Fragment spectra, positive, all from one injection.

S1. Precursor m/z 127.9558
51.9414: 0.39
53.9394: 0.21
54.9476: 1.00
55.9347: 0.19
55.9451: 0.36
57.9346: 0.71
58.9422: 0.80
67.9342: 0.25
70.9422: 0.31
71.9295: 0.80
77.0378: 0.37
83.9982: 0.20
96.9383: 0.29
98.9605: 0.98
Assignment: Likely inorganic or metal-containing ion.

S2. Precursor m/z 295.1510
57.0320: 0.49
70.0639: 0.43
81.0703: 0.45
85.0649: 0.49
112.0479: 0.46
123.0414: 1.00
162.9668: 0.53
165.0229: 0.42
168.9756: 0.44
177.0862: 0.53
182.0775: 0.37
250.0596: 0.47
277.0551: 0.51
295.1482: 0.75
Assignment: Small ions: 81.0703 C6H9+, 70.0639 C4H8N+. Often a marker: 70.0639 (proline immonium); isomers are possible. Formula: undetermined. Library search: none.

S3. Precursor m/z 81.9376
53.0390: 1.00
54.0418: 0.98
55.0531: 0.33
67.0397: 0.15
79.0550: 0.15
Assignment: Formula: undetermined. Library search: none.

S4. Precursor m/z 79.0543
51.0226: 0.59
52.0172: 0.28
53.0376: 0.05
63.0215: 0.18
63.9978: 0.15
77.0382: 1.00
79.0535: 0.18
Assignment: Best ion formula, uncertain: C6H7+.

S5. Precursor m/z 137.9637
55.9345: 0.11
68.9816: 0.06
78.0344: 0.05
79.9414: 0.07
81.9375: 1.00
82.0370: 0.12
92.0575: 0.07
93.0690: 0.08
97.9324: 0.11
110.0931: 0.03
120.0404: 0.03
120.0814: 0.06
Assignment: Likely inorganic or metal-containing ion. A better scan would help confirm this.

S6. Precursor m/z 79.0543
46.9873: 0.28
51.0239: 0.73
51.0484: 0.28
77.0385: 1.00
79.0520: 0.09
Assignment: Best ion formula, uncertain: C6H7+.

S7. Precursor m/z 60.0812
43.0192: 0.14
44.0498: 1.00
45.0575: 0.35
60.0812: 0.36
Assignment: Composition C3H10N+; not identified further. Possibly formed in the source.
Peak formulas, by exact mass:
- 60.0812 precursor
- 44.0498 C2H6N+ (CH4 lost)

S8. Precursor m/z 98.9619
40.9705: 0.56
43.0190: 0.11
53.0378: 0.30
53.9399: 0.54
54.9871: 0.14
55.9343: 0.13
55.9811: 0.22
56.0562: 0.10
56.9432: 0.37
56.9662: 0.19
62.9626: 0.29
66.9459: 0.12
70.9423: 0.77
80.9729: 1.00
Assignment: Likely inorganic or metal-containing ion.

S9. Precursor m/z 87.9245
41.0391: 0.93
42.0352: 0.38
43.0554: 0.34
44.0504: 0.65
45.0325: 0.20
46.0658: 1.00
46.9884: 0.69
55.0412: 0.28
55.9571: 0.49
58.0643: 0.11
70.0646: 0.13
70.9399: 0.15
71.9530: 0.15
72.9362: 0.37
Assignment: Likely inorganic or metal-containing ion.

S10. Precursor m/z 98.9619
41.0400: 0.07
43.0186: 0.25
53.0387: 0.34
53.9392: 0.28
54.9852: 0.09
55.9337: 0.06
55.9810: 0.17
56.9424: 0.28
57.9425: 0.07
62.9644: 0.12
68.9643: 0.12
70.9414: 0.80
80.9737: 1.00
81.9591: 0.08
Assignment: Likely inorganic or metal-containing ion.

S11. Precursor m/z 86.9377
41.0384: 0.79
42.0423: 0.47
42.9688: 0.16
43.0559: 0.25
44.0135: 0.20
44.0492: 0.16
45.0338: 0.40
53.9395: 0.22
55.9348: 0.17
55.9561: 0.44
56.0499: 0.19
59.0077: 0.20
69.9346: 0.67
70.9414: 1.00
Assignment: Formula: undetermined. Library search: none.

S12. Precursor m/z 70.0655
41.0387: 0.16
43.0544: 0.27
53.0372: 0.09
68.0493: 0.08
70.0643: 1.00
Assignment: Composition C4H8N+; not identified further.
Peak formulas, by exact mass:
- 70.0643 precursor
- 53.0372 C4H5+ (NH3 lost)
- 43.0544 C3H7+ (HCN lost)
- 41.0387 C3H5+ (CH3N lost)

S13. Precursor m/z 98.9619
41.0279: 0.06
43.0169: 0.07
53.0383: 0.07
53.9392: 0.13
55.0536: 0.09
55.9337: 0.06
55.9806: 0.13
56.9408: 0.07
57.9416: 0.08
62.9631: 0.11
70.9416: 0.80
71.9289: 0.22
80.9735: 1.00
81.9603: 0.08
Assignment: Likely inorganic or metal-containing ion.

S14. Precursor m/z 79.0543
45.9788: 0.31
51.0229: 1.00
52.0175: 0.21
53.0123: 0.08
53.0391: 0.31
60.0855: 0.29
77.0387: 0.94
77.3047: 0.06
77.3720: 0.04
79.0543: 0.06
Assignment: Best ion formula, uncertain: C6H7+.

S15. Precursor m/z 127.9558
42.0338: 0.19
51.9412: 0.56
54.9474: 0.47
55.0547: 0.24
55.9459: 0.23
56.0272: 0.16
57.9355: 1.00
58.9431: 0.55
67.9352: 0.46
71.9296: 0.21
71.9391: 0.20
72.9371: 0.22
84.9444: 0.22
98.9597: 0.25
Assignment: Likely inorganic or metal-containing ion.

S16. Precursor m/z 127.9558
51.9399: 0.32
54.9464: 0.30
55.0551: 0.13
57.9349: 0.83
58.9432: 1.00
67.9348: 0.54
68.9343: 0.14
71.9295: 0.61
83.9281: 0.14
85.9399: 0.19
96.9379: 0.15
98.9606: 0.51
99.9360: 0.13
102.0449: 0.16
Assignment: Likely inorganic or metal-containing ion.

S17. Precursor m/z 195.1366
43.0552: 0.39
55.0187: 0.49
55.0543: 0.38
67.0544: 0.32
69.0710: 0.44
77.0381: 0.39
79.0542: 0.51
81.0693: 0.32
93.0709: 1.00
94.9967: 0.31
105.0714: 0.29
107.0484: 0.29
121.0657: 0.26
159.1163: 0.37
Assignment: Ion C12H19O2+, likely [M+H]+ of C12H18O2; structure open.
Peak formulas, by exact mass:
- 159.1163 C12H15+ (2 H2O lost)
- 121.0657 C8H9O+ (C4H10O lost)
- 107.0484 C7H7O+ (C5H12O lost)
- 93.0709 C7H9+
- 81.0693 C6H9+
- 79.0542 C6H7+
- 77.0381 C6H5+
- 69.0710 C5H9+
- 67.0544 C5H7+
- 55.0543 C4H7+
- 55.0187 C3H3O+
- 43.0552 C3H7+
Chance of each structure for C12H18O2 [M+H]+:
- Sedanolide, CCCCC1OC(=O)C2=CCCCC21 (0.14)
- something else (0.86)

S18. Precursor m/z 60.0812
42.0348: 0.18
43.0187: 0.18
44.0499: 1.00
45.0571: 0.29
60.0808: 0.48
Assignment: Composition C3H10N+; not identified further. Possibly formed in the source.
Peak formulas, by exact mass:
- 60.0808 precursor
- 44.0499 C2H6N+ (CH4 lost)

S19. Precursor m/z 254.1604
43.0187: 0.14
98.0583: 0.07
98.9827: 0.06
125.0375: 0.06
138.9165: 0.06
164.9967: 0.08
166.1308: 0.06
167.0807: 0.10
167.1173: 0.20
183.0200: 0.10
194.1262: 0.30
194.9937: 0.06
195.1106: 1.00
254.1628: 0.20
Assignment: Best ion formula, uncertain: C11H20N5O2+.
Peak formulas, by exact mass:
- 254.1628 precursor
- 167.1173 C9H15N2O+ (C2H5N3O lost)
- 167.0807 C8H11N2O2+ (C3H9N3 lost)
- 43.0187 C2H3O+
Chance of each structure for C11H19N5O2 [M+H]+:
- Verpacamide A, NC(N)=NCCCC1NC(=O)C2CCCN2C1=O (0.38)
- something else (0.62)

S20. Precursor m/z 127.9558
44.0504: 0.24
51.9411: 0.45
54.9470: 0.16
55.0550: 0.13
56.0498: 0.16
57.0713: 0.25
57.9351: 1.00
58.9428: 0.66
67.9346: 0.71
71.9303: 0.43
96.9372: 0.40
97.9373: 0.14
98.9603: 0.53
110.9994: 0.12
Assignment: Likely inorganic or metal-containing ion.

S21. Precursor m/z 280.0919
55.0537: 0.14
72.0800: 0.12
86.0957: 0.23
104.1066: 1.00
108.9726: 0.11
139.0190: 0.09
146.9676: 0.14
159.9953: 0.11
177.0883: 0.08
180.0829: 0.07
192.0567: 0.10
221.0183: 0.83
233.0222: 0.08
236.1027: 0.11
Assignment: [M+Na]+ of C8H20NO6P, probably Glycero-3-phosphocholine, C[N+](C)(C)CCOP(=O)([O-])OCC(O)CO.
Peak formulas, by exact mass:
- 236.1027 C7H20NNaO4P+ (CO2 lost)
- 221.0183 C5H11NaO6P+ (C3H9N lost)
- 104.1066 C5H14NO+ choline
- 86.0957 C5H12N+
- 72.0800 C4H10N+
- 55.0537 C4H7+
Chance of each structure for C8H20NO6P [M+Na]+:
- Glycero-3-phosphocholine, C[N+](C)(C)CCOP(=O)([O-])OCC(O)CO (0.78)
- beta-glycerylphosphocholine, C[N+](C)(C)CCOP(=O)([O-])OC(CO)CO (0.06)
- something else (0.16)

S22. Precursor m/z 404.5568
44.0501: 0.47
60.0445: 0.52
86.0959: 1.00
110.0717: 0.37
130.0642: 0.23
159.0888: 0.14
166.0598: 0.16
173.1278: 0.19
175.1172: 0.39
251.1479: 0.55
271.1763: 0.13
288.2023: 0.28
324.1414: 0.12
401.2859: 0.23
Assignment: Small ions: 86.0959 C5H12N+, 60.0445 C2H6NO+, 44.0501 C2H6N+. Often a marker: 86.0959 (leucine or isoleucine immonium); isomers are possible. Formula: undetermined. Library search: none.

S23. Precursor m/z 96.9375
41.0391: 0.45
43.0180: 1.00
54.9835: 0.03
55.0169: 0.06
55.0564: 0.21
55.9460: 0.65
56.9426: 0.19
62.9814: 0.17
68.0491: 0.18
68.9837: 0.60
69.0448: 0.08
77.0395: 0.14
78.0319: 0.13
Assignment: Formula: undetermined. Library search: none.

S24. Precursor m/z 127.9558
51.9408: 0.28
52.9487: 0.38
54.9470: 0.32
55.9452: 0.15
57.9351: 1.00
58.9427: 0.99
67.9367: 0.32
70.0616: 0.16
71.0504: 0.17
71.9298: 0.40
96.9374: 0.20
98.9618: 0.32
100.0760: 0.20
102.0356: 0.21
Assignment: Likely inorganic or metal-containing ion.

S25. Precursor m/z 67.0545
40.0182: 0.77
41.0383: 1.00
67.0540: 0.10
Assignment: Best ion formula, uncertain: C5H7+. A better scan would help confirm this.
Peak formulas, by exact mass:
- 67.0540 precursor
- 41.0383 C3H5+ (C2H2 lost)

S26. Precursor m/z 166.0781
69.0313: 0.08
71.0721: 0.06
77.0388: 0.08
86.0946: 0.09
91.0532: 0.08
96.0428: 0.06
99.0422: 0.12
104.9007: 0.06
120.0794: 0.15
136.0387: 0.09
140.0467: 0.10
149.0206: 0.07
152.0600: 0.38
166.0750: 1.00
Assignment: Formula: undetermined. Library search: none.

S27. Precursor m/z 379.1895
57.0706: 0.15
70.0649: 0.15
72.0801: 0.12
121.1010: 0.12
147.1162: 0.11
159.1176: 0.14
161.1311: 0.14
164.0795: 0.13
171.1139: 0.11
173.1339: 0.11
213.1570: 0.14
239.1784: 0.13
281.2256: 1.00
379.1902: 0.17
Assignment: Small ions: 159.1176 C12H15+, 147.1162 C11H15+, 121.1010 C9H13+, 72.0801 C4H10N+, 70.0649 C4H8N+, 57.0706 C4H9+. Formula: undetermined. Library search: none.

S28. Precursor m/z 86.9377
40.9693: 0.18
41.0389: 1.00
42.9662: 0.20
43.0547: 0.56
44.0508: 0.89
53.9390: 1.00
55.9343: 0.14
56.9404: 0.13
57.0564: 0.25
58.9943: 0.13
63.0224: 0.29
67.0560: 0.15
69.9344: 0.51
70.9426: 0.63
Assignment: Formula: undetermined. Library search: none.

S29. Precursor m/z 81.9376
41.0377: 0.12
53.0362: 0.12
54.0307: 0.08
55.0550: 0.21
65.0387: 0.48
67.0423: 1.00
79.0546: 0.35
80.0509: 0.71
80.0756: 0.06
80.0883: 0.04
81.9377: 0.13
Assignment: Formula: undetermined. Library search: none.

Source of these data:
Species: Homo sapiens
MS platform: 6545 Q-TOF LC/MS
Study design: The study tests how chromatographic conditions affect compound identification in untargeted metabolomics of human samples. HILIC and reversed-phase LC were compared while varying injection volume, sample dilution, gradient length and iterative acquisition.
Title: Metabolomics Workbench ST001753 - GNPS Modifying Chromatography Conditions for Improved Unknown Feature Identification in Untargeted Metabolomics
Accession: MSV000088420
